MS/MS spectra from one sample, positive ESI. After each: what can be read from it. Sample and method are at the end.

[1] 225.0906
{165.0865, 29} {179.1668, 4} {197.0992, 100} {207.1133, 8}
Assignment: Composition C15H13O2+; not identified further. This scan alone may not settle the call. It comes off at 4.3 min.

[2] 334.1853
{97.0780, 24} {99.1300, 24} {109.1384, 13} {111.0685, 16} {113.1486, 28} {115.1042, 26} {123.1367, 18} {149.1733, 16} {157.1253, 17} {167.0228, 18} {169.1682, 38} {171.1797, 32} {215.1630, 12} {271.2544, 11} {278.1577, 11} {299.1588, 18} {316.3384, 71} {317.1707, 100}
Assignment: Composition C15H28NO7+; not identified further. This scan alone may not settle the call. Much of the strong signal is not assigned to this ion. It comes off at 4.4 min.

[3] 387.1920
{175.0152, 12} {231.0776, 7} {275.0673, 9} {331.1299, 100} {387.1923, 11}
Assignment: Precursor loses C4H8 to 331.1299. Ranked ion formulas (unconfirmed): C19H32O6P+ 0.48. It comes off at 4.4 min.

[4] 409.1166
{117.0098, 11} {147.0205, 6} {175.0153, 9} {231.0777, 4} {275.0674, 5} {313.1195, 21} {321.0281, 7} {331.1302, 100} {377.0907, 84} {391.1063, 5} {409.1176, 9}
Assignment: Likely metal adduct ion. It comes off at 4.4 min.

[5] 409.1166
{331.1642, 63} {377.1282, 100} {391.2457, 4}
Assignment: Likely metal adduct ion. This scan alone may not settle the call. It comes off at 4.4 min.

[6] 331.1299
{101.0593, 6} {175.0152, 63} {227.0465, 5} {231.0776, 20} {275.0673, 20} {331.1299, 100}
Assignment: Ion formula probably C15H24O6P+. It comes off at 4.4 min.
Assigned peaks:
101.0593 C5H9O2+
175.0152 C6H8O4P+
227.0465 C10H12O4P+
231.0776 C10H16O4P+
275.0673 C11H16O6P+ (loss of C4H8)
331.1299 precursor
Ranked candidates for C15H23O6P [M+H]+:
CCCCOP(=O)(OCC1(CO)COC1)Oc1ccccc1 (in silico) 0.15
something else 0.85

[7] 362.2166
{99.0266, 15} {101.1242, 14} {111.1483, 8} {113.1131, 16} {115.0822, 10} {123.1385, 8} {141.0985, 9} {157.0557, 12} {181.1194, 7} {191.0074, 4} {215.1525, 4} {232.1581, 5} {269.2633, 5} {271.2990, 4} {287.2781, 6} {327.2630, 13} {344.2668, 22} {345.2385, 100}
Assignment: Composition C17H32NO7+; not identified further. This scan alone may not settle the call. Much of the strong signal is not assigned to this ion. It comes off at 4.4 min.

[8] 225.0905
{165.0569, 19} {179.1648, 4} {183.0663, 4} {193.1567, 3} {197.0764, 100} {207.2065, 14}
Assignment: Composition C15H13O2+; not identified further. This scan alone may not settle the call. Much of the strong signal is not assigned to this ion. It comes off at 4.5 min.

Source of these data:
MS platform: LTQ Velos ETD
Preparation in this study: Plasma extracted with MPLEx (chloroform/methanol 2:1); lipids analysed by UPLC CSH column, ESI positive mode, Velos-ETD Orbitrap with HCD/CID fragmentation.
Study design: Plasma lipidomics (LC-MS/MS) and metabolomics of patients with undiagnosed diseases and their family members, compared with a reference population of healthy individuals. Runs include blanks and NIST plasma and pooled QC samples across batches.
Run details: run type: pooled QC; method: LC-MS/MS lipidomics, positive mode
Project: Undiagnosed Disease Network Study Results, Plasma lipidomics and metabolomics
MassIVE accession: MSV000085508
